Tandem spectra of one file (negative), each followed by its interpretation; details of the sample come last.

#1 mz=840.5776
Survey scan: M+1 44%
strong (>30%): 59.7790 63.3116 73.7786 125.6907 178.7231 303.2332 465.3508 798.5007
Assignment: Tentative composition C46H83NO10P-. Observed at 774 s. CE 40.

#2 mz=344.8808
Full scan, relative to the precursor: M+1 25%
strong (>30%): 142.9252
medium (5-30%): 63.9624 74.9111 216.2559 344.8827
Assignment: Likely inorganic or metal-containing ion. Observed at 777 s. CE 40.

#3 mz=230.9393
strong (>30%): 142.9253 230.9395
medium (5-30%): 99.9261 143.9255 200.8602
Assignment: Likely inorganic or metal-containing ion. Observed at 773 s. CE 40.

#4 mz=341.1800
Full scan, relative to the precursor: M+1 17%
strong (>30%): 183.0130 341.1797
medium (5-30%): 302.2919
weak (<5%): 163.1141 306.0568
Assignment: Tentative composition C18H29O4S-. A better scan would help confirm this. Observed at 771 s. CE 40.
Fragment ions: m/z 163.1141 C11H15O- | m/z 183.0130 C8H7O3S- | m/z 341.1797 C18H29O4S- precursor

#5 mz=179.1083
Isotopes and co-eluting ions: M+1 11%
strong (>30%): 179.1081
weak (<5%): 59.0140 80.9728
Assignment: Composition C11H15O2-; not identified further. A better scan would help confirm this. Observed at 771 s. CE 40.
Fragment ions: m/z 59.0140 C2H3O2- | m/z 179.1081 C11H15O2- precursor

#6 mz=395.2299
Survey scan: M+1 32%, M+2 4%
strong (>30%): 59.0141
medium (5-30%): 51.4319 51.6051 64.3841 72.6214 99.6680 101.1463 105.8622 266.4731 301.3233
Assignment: Tentative composition C18H35O9-. A better scan would help confirm this. Much of the strong signal is not assigned to this ion. Observed at 772 s. CE 40.

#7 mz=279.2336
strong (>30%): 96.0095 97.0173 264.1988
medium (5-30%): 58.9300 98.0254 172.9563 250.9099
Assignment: Tentative composition C18H31O2-. A better scan would help confirm this. Much of the strong signal is not assigned to this ion. The spectrum may be mixed. Observed at 777 s. CE 40.

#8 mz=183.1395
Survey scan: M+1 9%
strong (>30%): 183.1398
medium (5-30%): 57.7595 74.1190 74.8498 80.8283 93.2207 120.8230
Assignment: Tentative composition C11H19O2-. A better scan would help confirm this. Observed at 775 s. CE 40.

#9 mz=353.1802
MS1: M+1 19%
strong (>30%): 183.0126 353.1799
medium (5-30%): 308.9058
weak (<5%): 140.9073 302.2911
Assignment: Tentative composition C19H29O4S-. Observed at 773 s. CE 40.
Fragment ions: m/z 183.0126 C8H7O3S- | m/z 353.1799 C19H29O4S- precursor

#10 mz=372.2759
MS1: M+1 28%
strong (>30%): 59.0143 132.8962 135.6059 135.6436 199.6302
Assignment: Tentative composition C20H38NO5-. A better scan would help confirm this. Much of the strong signal is not assigned to this ion. Observed at 771 s. CE 40.

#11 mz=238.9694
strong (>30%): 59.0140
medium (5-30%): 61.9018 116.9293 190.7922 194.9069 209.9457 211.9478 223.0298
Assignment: Ranked ion formulas (unconfirmed): C6H7O6S2- (score 0.37, explains 32%). The spectrum may be mixed. Observed at 773 s. CE 40.

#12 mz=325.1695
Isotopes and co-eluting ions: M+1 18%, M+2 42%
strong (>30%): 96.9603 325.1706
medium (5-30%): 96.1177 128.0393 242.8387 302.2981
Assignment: Tentative composition C14H29O6S-. Observed at 774 s. CE 40.

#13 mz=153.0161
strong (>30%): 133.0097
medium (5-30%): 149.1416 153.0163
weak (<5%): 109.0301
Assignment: Tentative composition C8H3F2O-. A better scan would help confirm this. Observed at 777 s. CE 40.

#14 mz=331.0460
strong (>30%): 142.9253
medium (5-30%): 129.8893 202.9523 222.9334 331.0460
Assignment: Likely inorganic or metal-containing ion. The spectrum may be mixed. Observed at 771 s. CE 40.

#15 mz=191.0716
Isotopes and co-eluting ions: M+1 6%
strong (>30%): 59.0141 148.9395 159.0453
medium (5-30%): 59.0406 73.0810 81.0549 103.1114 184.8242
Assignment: Mass differences fit CH4O to 159.0453. Observed at 774 s. CE 40.

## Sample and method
Species: Mus musculus
MS platform: Thermo Q Exactive HF hybrid Orbitrap
Preparation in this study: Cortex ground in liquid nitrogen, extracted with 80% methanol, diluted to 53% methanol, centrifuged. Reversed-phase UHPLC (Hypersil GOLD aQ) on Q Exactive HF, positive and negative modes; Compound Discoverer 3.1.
Material: anterior cingulate cortex
Genotype: Shank3b knockout
This injection: treatment: KO; chromatography: Reversed phase; Thermo Hypersil GOLD aQ (100 x 2.1mm,1.9um)
Study: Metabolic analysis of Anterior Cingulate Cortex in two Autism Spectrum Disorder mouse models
